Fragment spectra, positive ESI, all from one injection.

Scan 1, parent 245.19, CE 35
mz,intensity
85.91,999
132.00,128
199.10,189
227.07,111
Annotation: Tentative composition C12H25N2O3+. The call may need more than this one scan. Elutes at 38.4 min.

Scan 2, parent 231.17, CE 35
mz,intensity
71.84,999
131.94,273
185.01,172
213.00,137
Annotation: Tentative composition C11H23N2O3+. The call may need more than this one scan. Elutes at 34.1 min.

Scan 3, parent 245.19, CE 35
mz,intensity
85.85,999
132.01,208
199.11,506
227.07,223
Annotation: Tentative composition C12H25N2O3+. The call may need more than this one scan. Elutes at 37.1 min.

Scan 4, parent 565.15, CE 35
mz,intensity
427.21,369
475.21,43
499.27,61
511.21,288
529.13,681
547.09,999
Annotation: Tentative composition C26H29O14+. The call may need more than this one scan. Elutes at 38.8 min.

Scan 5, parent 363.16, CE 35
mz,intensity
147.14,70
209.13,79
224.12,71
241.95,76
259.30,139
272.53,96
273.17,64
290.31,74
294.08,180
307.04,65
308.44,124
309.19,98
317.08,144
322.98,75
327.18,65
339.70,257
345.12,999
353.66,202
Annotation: Tentative composition C16H27O9+. The call may need more than this one scan. Elutes at 38.0 min.

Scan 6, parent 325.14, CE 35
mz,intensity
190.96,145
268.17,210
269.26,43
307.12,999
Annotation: Tentative composition C15H21N2O6+. The call may need more than this one scan. Elutes at 39.0 min.

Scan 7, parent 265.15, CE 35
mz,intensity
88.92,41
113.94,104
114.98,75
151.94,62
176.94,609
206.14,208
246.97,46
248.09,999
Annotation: Tentative composition C14H21N2O3+. The call may need more than this one scan. Elutes at 34.7 min.

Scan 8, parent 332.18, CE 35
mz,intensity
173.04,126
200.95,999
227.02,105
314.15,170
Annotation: Tentative composition C14H26N3O6+. The call may need more than this one scan. Elutes at 33.1 min.

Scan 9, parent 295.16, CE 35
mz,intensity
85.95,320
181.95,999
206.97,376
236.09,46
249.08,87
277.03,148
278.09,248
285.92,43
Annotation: Tentative composition C15H23N2O4+. The call may need more than this one scan. Elutes at 33.1 min.

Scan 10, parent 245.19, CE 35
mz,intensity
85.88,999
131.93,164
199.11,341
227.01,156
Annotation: Tentative composition C12H25N2O3+. The call may need more than this one scan. Elutes at 37.2 min.

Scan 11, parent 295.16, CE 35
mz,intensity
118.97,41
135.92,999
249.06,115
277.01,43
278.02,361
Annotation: Tentative composition C15H23N2O4+. The call may need more than this one scan. Elutes at 36.3 min.

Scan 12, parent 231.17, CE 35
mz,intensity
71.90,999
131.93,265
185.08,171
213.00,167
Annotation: Tentative composition C11H23N2O3+. The call may need more than this one scan. Elutes at 34.0 min.

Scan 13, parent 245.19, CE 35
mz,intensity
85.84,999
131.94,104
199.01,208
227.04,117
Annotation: Tentative composition C12H25N2O3+. The call may need more than this one scan. Elutes at 36.1 min.

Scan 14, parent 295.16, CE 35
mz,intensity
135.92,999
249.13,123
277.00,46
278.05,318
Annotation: Tentative composition C15H23N2O4+. The call may need more than this one scan. Elutes at 36.2 min.

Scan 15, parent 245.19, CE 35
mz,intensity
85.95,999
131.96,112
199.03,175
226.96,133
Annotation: Tentative composition C12H25N2O3+. The call may need more than this one scan. Elutes at 38.3 min.

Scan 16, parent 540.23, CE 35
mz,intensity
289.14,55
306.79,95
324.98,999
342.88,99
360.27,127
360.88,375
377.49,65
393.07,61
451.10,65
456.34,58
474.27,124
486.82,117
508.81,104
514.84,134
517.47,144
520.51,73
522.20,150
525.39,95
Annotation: Tentative composition C22H38NO14+. The call may need more than this one scan. Elutes at 38.2 min.

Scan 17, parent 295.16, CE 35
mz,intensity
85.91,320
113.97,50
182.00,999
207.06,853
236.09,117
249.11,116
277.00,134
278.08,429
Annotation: Tentative composition C15H23N2O4+. The call may need more than this one scan. Elutes at 33.2 min.

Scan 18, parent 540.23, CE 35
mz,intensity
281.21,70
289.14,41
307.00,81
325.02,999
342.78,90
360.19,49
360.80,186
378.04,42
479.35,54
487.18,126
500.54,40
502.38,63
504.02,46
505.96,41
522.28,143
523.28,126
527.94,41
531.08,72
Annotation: Tentative composition C22H38NO14+. The call may need more than this one scan. Elutes at 38.1 min.

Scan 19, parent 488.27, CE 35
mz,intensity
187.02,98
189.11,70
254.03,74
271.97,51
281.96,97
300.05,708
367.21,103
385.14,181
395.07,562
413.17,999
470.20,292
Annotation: Tentative composition C21H38N5O8+. The call may need more than this one scan. Elutes at 37.5 min.

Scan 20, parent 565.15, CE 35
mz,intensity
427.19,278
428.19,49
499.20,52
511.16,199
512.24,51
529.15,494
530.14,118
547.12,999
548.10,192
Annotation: Tentative composition C26H29O14+. The call may need more than this one scan. Elutes at 38.8 min.

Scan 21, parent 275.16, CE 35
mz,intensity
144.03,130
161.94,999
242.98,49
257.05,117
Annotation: Tentative composition C12H23N2O5+. The call may need more than this one scan. Elutes at 34.0 min.

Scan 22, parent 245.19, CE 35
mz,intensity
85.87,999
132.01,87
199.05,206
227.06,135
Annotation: Tentative composition C12H25N2O3+. The call may need more than this one scan. Elutes at 36.0 min.

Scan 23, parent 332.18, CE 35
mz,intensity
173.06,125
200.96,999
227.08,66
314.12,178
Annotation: Tentative composition C14H26N3O6+. The call may need more than this one scan. Elutes at 33.3 min.

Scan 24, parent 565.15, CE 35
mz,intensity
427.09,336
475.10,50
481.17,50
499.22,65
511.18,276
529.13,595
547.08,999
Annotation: Tentative composition C26H29O14+. The call may need more than this one scan. Elutes at 38.8 min.

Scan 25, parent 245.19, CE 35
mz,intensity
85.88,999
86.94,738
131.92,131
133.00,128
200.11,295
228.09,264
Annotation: Tentative composition C12H25N2O3+. The call may need more than this one scan. Elutes at 38.6 min.

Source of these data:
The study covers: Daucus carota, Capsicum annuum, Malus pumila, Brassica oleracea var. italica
Instrument: LTQ-FT (Thermo Fisher Scientific)
This injection: tissue: fruit; isolate: KDRI2022_SE62_KP009; organism: Capsicum annuum
Dataset: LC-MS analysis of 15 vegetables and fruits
